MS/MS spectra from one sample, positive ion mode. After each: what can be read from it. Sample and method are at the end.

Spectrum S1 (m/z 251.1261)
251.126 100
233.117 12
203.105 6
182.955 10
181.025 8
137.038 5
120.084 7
Best ion formula, uncertain: C12H20NaO4+. Retention time: 179 s.

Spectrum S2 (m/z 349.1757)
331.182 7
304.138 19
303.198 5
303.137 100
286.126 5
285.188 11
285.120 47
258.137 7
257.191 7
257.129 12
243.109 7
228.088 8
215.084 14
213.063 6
Best ion formula, uncertain: C18H25N2O5+. This scan alone may not settle the call. Retention time: 174 s.

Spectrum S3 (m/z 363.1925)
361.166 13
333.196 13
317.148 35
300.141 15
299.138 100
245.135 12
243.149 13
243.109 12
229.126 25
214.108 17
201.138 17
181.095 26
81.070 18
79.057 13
Mass differences fit C6H10O5 to 201.138. Small ions: 81.070 C6H9+. Retention time: 180 s.
